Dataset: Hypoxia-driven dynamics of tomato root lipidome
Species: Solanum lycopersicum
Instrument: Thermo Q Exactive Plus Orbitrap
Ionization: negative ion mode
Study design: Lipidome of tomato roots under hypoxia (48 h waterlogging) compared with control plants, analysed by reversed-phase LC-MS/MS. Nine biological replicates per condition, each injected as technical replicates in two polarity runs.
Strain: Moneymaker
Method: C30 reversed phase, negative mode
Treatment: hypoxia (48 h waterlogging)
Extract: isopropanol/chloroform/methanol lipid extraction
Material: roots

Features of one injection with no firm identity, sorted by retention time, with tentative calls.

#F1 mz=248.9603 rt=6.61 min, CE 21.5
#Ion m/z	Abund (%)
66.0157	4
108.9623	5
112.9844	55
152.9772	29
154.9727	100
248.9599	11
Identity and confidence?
Reads as inorganic or metal-containing ion. Estimated probability 0.80.

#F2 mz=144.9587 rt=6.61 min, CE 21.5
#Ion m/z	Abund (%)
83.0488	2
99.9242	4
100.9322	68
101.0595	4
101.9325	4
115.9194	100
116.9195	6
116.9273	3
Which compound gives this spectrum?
Reads as inorganic or metal-containing ion. Estimated probability 0.80. The spectrum may be mixed.

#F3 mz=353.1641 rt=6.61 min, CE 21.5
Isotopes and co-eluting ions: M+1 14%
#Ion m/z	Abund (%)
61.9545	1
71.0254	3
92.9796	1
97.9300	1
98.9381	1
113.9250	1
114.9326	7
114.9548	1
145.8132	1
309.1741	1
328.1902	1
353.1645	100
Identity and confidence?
Precursor loses CO2 to 309.1741.

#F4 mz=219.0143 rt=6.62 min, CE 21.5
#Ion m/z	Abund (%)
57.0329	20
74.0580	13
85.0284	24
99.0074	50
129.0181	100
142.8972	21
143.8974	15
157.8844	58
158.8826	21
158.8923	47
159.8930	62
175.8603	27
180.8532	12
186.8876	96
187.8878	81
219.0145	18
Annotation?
Reads as inorganic or metal-containing ion. Estimated probability 0.80.

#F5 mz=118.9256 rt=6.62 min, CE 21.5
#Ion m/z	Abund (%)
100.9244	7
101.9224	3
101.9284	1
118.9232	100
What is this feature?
Reads as inorganic or metal-containing ion. Estimated probability 0.80. The spectrum may be mixed.

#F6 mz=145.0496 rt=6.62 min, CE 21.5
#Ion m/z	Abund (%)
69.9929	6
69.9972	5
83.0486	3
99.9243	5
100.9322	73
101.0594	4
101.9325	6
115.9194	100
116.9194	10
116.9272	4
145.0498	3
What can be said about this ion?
Reads as inorganic or metal-containing ion. Estimated probability 0.80. The spectrum may be mixed.

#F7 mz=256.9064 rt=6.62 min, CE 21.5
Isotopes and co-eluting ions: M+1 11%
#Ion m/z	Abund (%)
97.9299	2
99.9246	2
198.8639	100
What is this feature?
Reads as inorganic or metal-containing ion. A better scan would help confirm this. Estimated probability 0.78.

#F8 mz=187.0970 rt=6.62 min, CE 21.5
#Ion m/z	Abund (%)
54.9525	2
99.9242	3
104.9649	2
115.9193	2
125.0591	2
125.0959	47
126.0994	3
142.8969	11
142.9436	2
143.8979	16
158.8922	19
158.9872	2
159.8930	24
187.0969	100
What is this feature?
Reads as inorganic or metal-containing ion. A better scan would help confirm this. Estimated probability 0.78.

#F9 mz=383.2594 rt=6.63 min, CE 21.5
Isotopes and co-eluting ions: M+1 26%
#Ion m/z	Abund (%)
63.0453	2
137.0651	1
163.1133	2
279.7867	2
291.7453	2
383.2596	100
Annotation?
Tentative composition C25H35O3-. A better scan would help confirm this.

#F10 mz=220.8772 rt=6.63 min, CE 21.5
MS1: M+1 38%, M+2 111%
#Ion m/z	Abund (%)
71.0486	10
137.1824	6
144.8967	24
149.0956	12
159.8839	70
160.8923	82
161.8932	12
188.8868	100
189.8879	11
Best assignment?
Reads as inorganic or metal-containing ion. Estimated probability 0.80.

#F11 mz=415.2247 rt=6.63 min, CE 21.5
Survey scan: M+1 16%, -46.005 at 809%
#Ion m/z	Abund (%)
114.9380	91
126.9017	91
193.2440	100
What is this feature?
Tentative composition C23H31N2O5-. Another ion of the same compound would help confirm this.

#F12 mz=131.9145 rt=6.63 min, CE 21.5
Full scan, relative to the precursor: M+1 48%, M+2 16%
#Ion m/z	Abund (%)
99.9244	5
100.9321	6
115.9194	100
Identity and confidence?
Reads as inorganic or metal-containing ion. A better scan would help confirm this. Estimated probability 0.78.

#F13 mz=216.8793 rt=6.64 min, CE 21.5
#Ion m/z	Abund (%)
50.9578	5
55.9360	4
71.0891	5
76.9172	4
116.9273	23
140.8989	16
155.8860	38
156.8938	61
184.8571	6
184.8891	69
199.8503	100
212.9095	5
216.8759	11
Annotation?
Reads as inorganic or metal-containing ion. Estimated probability 0.80. The spectrum may be mixed.

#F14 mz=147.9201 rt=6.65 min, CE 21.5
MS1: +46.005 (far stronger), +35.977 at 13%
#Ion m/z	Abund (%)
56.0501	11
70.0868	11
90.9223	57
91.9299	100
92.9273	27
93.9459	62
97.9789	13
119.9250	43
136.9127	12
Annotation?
Reads as inorganic or metal-containing ion. Estimated probability 0.80.

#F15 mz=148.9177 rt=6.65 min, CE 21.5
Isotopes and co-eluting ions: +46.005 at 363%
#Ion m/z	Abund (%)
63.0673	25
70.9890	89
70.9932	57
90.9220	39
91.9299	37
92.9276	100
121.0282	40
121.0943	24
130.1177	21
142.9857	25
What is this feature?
Reads as inorganic or metal-containing ion. A better scan would help confirm this. Estimated probability 0.78.
